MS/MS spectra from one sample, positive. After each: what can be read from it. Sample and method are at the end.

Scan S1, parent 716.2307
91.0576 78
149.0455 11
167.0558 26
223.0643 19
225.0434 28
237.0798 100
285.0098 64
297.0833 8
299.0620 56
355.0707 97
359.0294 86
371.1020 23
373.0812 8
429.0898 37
Reads as siloxane background ion. Confidence 0.95. It comes off at 11.6 min.

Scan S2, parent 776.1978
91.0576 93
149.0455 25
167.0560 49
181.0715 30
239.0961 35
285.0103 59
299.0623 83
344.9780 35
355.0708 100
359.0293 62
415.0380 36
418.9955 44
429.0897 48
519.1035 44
Reads as siloxane background ion. Confidence 0.95. It comes off at 11.6 min.

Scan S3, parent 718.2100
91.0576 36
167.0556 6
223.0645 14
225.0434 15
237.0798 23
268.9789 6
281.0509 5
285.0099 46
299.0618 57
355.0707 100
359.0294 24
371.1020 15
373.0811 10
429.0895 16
Reads as siloxane background ion. Confidence 0.95. It comes off at 11.7 min.

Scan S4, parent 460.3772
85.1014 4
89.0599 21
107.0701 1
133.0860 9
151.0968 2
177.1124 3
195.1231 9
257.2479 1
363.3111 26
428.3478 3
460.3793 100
By mass alone: 151.0968 C6H15O4+, 133.0860 C6H13O3+, 89.0599 C4H9O2+, 85.1014 C6H13+. Commonly read as 133.0860 (polyethylene glycol unit), 89.0599 (polyethylene glycol unit), though other structures fit. It comes off at 11.7 min.

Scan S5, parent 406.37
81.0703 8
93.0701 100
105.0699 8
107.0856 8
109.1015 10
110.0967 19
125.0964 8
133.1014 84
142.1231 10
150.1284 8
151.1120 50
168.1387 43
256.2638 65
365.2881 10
By mass alone: 168.1387 C10H18NO+, 151.1120 C10H15O+, 142.1231 C8H16NO+, 133.1014 C10H13+, 125.0964 C8H13O+, 110.0967 C7H12N+, 109.1015 C8H13+, 93.0701 C7H9+. It comes off at 11.7 min.

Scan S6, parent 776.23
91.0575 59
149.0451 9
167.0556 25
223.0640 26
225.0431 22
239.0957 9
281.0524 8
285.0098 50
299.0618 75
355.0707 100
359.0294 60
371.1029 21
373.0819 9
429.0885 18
Reads as siloxane background ion. Confidence 0.95. It comes off at 11.7 min.

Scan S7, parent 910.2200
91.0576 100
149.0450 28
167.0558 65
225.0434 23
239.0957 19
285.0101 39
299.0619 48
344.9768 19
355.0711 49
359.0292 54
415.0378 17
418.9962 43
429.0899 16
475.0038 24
Reads as siloxane background ion. Confidence 0.95. It comes off at 11.7 min.

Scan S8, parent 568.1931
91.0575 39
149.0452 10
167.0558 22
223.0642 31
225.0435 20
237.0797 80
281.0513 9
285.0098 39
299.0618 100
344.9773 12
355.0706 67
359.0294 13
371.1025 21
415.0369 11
Reads as siloxane background ion. Confidence 0.95. It comes off at 11.8 min.

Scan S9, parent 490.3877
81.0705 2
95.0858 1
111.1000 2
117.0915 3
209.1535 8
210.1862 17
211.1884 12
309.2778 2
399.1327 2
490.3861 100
By mass alone: 117.0915 C6H13O2+, 95.0858 C7H11+, 81.0705 C6H9+. It comes off at 11.8 min.

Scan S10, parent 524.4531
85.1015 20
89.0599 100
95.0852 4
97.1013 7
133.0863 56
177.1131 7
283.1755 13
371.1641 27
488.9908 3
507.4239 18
By mass alone: 133.0863 C6H13O3+, 97.1013 C7H13+, 89.0599 C4H9O2+, 85.1015 C6H13+. Commonly read as 133.0863 (polyethylene glycol unit), 89.0599 (polyethylene glycol unit), though other structures fit. It comes off at 11.9 min.

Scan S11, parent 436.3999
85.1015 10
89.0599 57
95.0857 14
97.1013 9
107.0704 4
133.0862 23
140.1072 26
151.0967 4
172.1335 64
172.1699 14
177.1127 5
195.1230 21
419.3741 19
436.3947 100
By mass alone: 172.1699 C10H22NO+, 172.1335 C9H18NO2+, 140.1072 C8H14NO+, 133.0862 C6H13O3+, 97.1013 C7H13+, 95.0857 C7H11+, 89.0599 C4H9O2+, 85.1015 C6H13+. Commonly read as 133.0862 (polyethylene glycol unit), 89.0599 (polyethylene glycol unit), though other structures fit. It comes off at 11.9 min.

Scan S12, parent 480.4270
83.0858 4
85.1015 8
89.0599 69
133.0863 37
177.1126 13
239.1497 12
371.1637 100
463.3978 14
By mass alone: 133.0863 C6H13O3+, 89.0599 C4H9O2+, 85.1015 C6H13+. Commonly read as 133.0863 (polyethylene glycol unit), 89.0599 (polyethylene glycol unit), though other structures fit. It comes off at 11.9 min.

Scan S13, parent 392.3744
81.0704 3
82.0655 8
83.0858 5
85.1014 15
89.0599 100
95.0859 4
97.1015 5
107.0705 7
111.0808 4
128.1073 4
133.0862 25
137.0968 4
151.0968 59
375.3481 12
By mass alone: 151.0968 C6H15O4+, 133.0862 C6H13O3+, 107.0705 C4H11O3+, 97.1015 C7H13+, 89.0599 C4H9O2+, 85.1014 C6H13+, 83.0858 C6H11+, 82.0655 C5H8N+. Commonly read as 133.0862 (polyethylene glycol unit), 89.0599 (polyethylene glycol unit), though other structures fit. It comes off at 11.9 min.

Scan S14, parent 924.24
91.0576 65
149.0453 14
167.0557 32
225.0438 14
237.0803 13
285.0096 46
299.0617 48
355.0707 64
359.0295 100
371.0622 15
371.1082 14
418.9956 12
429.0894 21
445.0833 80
Reads as siloxane background ion. Confidence 0.95. It comes off at 11.9 min.

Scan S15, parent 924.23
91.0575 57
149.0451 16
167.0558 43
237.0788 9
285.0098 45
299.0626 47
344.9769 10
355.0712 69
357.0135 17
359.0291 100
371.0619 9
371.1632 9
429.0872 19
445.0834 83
Reads as siloxane background ion. Confidence 0.95. It comes off at 12.0 min.

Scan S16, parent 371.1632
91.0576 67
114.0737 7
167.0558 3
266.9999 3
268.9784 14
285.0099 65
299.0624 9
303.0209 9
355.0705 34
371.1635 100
Reads as siloxane background ion. Confidence 0.95. It comes off at 12.0 min.

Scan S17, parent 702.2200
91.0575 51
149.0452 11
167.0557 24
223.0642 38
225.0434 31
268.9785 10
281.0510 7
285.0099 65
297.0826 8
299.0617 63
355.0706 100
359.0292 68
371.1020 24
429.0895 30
Reads as siloxane background ion. Confidence 0.95. It comes off at 12.0 min.

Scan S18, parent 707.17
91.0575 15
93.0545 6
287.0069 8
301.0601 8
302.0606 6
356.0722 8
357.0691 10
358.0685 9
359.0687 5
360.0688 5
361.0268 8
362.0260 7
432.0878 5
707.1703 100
By mass alone: 93.0545 C3H9O3+. It comes off at 12.0 min.

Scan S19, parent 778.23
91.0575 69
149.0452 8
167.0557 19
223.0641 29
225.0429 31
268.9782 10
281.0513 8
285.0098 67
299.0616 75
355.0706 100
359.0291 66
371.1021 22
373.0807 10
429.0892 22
Reads as siloxane background ion. Confidence 0.95. It comes off at 12.0 min.

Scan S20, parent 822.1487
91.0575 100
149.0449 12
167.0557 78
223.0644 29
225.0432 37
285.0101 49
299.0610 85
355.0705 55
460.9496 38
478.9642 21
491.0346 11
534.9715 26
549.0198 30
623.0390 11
Reads as siloxane background ion. Confidence 0.95. It comes off at 12.0 min.

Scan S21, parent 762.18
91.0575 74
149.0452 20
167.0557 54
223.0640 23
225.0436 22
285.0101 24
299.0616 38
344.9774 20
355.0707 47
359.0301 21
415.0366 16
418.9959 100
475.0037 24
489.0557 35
Reads as siloxane background ion. Confidence 0.95. It comes off at 12.0 min.

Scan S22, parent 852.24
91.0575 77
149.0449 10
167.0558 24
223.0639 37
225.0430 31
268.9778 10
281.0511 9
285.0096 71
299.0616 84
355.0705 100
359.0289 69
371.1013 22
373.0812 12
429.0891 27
Reads as siloxane background ion. Confidence 0.95. It comes off at 12.0 min.

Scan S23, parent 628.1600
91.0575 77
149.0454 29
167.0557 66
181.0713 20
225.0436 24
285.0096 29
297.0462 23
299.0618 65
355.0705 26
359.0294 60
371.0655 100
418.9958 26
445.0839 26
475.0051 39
Reads as siloxane background ion. Confidence 0.95. It comes off at 12.0 min.

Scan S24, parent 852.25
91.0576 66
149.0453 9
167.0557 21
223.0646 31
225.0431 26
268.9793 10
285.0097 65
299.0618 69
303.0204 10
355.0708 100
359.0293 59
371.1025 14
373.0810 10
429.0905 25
Reads as siloxane background ion. Confidence 0.95. It comes off at 12.0 min.

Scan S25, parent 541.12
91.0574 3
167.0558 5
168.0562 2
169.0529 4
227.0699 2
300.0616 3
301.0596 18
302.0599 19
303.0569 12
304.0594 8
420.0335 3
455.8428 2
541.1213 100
No confident match or formula. It comes off at 12.1 min.

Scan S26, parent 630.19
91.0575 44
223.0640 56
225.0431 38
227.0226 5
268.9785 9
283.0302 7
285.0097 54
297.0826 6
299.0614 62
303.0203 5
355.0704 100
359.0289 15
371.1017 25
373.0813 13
Reads as siloxane background ion. Confidence 0.95. It comes off at 12.1 min.

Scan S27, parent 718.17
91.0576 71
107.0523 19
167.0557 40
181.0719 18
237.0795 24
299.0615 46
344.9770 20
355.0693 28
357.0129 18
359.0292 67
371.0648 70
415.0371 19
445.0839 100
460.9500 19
Reads as siloxane background ion. Confidence 0.95. It comes off at 12.1 min.

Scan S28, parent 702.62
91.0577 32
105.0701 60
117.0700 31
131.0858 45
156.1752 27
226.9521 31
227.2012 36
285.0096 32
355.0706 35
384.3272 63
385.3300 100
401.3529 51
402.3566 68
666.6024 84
By mass alone: 156.1752 C10H22N+, 131.0858 C10H11+, 117.0700 C9H9+, 105.0701 C8H9+. It comes off at 12.1 min.

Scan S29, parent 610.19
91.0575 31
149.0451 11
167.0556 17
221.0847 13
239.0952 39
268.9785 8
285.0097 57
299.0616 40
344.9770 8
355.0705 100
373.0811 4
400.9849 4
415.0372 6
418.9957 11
Reads as siloxane background ion. Confidence 0.95. It comes off at 12.1 min.

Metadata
Source given for the study: environmental samples
MS platform: Q Exactive
Sample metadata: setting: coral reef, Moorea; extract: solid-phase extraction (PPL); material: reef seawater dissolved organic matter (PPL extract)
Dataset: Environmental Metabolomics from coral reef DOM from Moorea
